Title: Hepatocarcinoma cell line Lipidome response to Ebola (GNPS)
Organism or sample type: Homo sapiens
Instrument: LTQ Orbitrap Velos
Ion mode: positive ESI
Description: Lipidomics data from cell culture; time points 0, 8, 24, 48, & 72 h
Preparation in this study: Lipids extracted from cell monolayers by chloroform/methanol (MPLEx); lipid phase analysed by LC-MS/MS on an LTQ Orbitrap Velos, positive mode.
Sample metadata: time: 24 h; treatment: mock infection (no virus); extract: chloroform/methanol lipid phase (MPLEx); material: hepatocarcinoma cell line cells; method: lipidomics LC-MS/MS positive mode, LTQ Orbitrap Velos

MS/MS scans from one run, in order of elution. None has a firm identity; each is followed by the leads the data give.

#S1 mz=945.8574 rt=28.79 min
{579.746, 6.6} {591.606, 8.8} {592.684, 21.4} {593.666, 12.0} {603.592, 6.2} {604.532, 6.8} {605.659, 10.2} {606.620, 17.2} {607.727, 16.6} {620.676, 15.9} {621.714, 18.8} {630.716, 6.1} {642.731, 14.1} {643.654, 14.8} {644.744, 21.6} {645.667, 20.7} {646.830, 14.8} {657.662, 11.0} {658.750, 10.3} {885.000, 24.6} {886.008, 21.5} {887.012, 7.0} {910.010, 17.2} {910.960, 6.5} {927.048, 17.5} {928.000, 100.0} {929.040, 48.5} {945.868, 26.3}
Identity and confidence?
Composition C59H113N2O6+; not identified further. This ion alone may not settle the call.

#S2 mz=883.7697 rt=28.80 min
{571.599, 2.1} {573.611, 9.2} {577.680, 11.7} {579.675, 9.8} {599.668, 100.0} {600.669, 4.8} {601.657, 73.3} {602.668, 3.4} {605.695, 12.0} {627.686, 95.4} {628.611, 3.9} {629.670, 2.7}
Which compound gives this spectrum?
Composition C55H104NaO6+; not identified further. A better scan would help confirm this.

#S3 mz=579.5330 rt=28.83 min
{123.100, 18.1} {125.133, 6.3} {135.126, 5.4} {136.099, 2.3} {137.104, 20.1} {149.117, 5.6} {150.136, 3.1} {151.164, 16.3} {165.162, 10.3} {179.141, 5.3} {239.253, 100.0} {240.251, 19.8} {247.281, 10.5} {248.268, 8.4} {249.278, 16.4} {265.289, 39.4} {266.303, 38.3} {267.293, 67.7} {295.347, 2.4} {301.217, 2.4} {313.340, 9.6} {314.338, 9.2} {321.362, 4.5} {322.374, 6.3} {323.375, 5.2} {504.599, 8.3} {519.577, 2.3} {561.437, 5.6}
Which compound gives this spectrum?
Composition C37H71O4+; not identified further. A better scan would help confirm this.

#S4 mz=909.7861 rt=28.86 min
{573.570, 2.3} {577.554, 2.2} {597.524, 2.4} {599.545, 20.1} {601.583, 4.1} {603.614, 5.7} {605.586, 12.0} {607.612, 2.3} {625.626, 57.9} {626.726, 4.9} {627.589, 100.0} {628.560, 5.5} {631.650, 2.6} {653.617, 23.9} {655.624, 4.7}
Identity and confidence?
Composition C57H106NaO6+; not identified further. A better scan would help confirm this.

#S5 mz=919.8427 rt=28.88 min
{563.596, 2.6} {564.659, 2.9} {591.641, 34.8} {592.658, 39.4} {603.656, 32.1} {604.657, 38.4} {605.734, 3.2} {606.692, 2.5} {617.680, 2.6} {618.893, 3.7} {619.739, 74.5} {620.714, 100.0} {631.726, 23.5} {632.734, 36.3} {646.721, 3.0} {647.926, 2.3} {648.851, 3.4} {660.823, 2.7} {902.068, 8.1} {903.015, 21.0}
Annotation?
Tentative composition C57H111N2O6+. This ion alone may not settle the call.

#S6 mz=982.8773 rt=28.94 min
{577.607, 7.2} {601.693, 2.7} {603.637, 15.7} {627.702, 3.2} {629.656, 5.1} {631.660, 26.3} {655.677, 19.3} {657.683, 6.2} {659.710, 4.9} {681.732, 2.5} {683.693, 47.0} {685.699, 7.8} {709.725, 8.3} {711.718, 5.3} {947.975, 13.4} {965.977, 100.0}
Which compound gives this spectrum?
Tentative composition C63H116NO6+. A better scan would help confirm this. Some main peaks are unassigned, so the spectrum may be mixed.

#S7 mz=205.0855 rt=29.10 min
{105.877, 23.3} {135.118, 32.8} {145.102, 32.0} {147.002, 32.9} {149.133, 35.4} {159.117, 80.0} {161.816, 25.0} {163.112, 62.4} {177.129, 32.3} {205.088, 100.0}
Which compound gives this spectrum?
Tentative composition C12H13O3+. A better scan would help confirm this.

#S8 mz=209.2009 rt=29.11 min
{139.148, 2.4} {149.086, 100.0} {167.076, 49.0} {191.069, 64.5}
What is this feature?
Likely siloxane background ion. A better scan would help confirm this. (p = 0.93)
